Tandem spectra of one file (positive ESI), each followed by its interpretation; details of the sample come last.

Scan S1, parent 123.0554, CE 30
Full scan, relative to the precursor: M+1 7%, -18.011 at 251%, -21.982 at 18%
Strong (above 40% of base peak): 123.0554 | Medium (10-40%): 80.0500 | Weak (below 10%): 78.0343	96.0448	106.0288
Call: [M+H]+ of C6H6N2O; best candidate, uncertain: Nicotinamide, NC(=O)c1cccnc1. Class: Pyridines and derivatives. Confidence 0.65. Retention time: 740 s.
Fragment ions: 123.0554 C6H7N2O+ (precursor); 106.0288 C6H4NO+ loss of NH3; 96.0448 C5H6NO+ loss of HCN; 80.0500 C5H6N+ loss of HNCO; 78.0343 C5H4N+ loss of CH3NO
Possible structures for C6H6N2O [M+H]+ (probability): Nicotinamide, NC(=O)c1cccnc1, p=65%; none of these, p=35%

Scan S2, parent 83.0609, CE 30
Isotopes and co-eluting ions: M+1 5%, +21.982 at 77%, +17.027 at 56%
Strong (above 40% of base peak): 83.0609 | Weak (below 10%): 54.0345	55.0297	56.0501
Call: Best ion formula, uncertain: C4H7N2+. Class: Azoles. Confidence 0.83. Retention time: 745 s.
Fragment ions: 83.0609 C4H7N2+ (precursor); 56.0501 C3H6N+ loss of HCN; 55.0297 C2H3N2+ loss of C2H4; 54.0345 C3H4N+ loss of CH3N
Possible structures for C4H6N2 [M+H]+ (probability): Fomepizole, Cc1cn[nH]c1, p=32%; 4-methylimidazole, Cc1cnc[nH]1, p=12%; 1-Methylimidazole, Cn1ccnc1, p=4%; 2-Methylimidazole, Cc1ncc[nH]1, p=4%; none of these, p=48%

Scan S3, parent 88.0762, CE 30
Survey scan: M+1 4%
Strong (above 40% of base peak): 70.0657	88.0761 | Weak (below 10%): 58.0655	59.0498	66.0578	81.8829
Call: Precursor loses H2O to 70.0657. By mass alone: 58.0655 C3H8N+. Formula: undetermined. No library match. Retention time: 742 s.

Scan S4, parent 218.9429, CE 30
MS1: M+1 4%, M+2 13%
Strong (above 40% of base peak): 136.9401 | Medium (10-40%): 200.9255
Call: Likely inorganic or metal-containing ion. Confidence 0.80. Retention time: 739 s.

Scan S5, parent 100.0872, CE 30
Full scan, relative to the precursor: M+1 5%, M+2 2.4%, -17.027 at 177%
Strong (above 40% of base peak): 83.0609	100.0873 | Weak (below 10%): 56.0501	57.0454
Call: Ion C4H10N3+, likely [M+H]+ of C4H9N3; structure open. Confidence 0.80. Retention time: 741 s.
Fragment ions: 100.0873 C4H10N3+ (precursor); 83.0609 C4H7N2+ loss of NH3; 56.0501 C3H6N+ loss of CH4N2

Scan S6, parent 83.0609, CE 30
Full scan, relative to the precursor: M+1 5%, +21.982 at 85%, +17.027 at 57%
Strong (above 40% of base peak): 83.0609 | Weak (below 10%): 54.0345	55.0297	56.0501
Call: Best ion formula, uncertain: C4H7N2+. Class: Azoles. Confidence 0.83. Retention time: 742 s.
Fragment ions: 83.0609 C4H7N2+ (precursor); 56.0501 C3H6N+ loss of HCN; 55.0297 C2H3N2+ loss of C2H4; 54.0345 C3H4N+ loss of CH3N
Possible structures for C4H6N2 [M+H]+ (probability): Fomepizole, Cc1cn[nH]c1, p=32%; 4-methylimidazole, Cc1cnc[nH]1, p=12%; 1-Methylimidazole, Cn1ccnc1, p=4%; 2-Methylimidazole, Cc1ncc[nH]1, p=4%; none of these, p=48%

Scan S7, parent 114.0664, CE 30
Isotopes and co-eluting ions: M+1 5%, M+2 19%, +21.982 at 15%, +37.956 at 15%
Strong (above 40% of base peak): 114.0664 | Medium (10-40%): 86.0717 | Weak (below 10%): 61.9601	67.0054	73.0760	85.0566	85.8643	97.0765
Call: [M+H]+ of C4H7N3O; best candidate, uncertain: Creatinine, CN1CC(=O)NC1=N. A better scan would help confirm this. Confidence 0.50. Retention time: 737 s.
Fragment ions: 114.0664 C4H8N3O+ (precursor); 86.0717 C3H8N3+ loss of CO; 67.0054 C3HNO+•
Possible structures (probability): Creatinine, CN1CC(=O)NC1=N as [M+H]+, p=50%; Creatine, CN(CC(=O)O)C(=N)N as [M+H-H2O]+, p=6%; none of these, p=44%

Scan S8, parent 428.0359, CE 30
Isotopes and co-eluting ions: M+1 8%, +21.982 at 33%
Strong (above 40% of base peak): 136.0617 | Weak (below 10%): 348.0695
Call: [M+H]+ of C10H15N5O10P2; best candidate, uncertain: Adenosine 5'-diphosphate, Nc1ncnc2c1ncn2C1OC(COP(=O)(O)OP(=O)(O)O)C(O)C1O. Class: Purine nucleotides. Confidence 0.69. Retention time: 741 s.
Fragment ions: 136.0617 C5H6N5+
Possible structures for C10H15N5O10P2 [M+H]+ (probability): Adenosine 5'-diphosphate, Nc1ncnc2c1ncn2C1OC(COP(=O)(O)OP(=O)(O)O)C(O)C1O, p=69%; Adenosine 3',5'-diphosphate, Nc1ncnc2c1ncn2C1OC(COP(=O)(O)O)C(OP(=O)(O)O)C1O, p=5%; none of these, p=26%

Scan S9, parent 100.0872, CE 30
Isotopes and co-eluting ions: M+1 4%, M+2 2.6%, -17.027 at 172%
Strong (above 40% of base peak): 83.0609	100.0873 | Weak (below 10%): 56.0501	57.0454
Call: Ion C4H10N3+, likely [M+H]+ of C4H9N3; structure open. Confidence 0.80. Retention time: 745 s.
Fragment ions: 100.0873 C4H10N3+ (precursor); 83.0609 C4H7N2+ loss of NH3; 56.0501 C3H6N+ loss of CH4N2

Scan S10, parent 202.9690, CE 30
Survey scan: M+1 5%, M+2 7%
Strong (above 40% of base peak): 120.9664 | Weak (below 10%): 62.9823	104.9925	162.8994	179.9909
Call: Probably not a sample metabolite as such: salt cluster ion, C2H6O6PNa2+. Confidence 0.97. Retention time: 739 s.

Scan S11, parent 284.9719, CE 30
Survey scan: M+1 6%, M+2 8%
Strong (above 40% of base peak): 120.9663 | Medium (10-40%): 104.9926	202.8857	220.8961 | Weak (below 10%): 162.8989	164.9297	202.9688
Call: Likely inorganic or metal-containing ion. Confidence 0.80. Retention time: 740 s.

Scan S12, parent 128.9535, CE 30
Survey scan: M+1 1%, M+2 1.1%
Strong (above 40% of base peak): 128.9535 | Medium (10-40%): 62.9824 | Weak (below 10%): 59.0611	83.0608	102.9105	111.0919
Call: Formula: undetermined. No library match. Retention time: 740 s.

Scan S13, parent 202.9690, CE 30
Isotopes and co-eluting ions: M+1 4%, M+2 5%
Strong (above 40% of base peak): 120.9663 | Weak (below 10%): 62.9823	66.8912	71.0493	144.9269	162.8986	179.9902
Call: Probably not a sample metabolite as such: salt cluster ion, C2H6O6PNa2+. Confidence 0.97. Retention time: 743 s.

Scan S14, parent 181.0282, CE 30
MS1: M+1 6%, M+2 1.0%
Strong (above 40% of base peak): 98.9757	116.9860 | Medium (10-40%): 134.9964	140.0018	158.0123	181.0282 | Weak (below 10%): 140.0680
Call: Probably not a sample metabolite as such: calcium adduct ion, CaC6H9N2O2+. Confidence 0.89. Retention time: 741 s.

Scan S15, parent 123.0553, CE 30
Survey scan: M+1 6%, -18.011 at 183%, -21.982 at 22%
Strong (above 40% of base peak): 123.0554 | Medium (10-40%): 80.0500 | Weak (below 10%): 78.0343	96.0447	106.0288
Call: [M+H]+ of C6H6N2O; best candidate, uncertain: Nicotinamide, NC(=O)c1cccnc1. Confidence 0.64. Retention time: 744 s.
Fragment ions: 123.0554 C6H7N2O+ (precursor); 106.0288 C6H4NO+ loss of NH3; 96.0447 C5H6NO+ loss of HCN; 80.0500 C5H6N+ loss of HNCO
Possible structures for C6H6N2O [M+H]+ (probability): Nicotinamide, NC(=O)c1cccnc1, p=64%; none of these, p=36%

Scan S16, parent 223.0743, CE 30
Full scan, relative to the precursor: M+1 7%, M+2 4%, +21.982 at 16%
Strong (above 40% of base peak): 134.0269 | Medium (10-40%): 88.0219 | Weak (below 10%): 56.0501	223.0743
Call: [M+H]+ of C7H14N2O4S, probably Cystathionine, NC(CCSCC(N)C(=O)O)C(=O)O. Class: Carboxylic acids and derivatives. Confidence 0.87. Retention time: 743 s.
Fragment ions: 223.0743 C7H15N2O4S+ (precursor); 134.0269 C4H8NO2S+ loss of C3H7NO2; 88.0219 C3H6NS+; 56.0501 C3H6N+
Possible structures for C7H14N2O4S [M+H]+ (probability): Cystathionine, NC(CCSCC(N)C(=O)O)C(=O)O, p=87%; none of these, p=13%

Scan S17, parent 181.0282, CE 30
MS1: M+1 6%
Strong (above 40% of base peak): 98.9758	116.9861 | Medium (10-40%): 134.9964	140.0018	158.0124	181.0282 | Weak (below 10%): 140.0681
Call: Probably not a sample metabolite as such: calcium adduct ion, CaC6H9N2O2+. Confidence 0.89. Retention time: 737 s.

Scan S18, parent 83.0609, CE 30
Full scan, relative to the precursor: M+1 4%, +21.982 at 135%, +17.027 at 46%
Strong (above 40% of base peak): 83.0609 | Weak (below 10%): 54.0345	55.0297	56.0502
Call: Best ion formula, uncertain: C4H7N2+. Class: Azoles. Confidence 0.83. Retention time: 738 s.
Fragment ions: 83.0609 C4H7N2+ (precursor); 56.0502 C3H6N+ loss of HCN; 55.0297 C2H3N2+ loss of C2H4; 54.0345 C3H4N+ loss of CH3N
Possible structures for C4H6N2 [M+H]+ (probability): Fomepizole, Cc1cn[nH]c1, p=32%; 4-methylimidazole, Cc1cnc[nH]1, p=12%; 1-Methylimidazole, Cn1ccnc1, p=4%; 2-Methylimidazole, Cc1ncc[nH]1, p=4%; none of these, p=48%

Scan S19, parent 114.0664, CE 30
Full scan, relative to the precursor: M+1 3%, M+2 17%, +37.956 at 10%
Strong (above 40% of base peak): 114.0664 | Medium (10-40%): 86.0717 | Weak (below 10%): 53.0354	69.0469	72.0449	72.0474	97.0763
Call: Tentatively Creatinine, CN1CC(=O)NC1=N or a related isomer (C4H7N3O, [M+H]+). Confidence 0.51. Retention time: 744 s.
Fragment ions: 114.0664 C4H8N3O+ (precursor); 86.0717 C3H8N3+ loss of CO; 72.0449 C3H6NO+ loss of CH2N2
Possible structures (probability): Creatinine, CN1CC(=O)NC1=N as [M+H]+, p=36%; Creatine, CN(CC(=O)O)C(=N)N as [M+H-H2O]+, p=7%; none of these, p=57%

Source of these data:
Organism or sample type: Mus musculus
MS platform: Thermo Q Exactive HF-X Orbitrap
Sample: genotype: hepatic Pptc7 knockout; method: HILIC positive mode; material: Liver; treatment: fasting 18 h; extract: acetonitrile/methanol/water 4/4/2; chromatography: HILIC; Merck ZIC-HILIC (2.1x100 mm, 3.5 μm)
Title: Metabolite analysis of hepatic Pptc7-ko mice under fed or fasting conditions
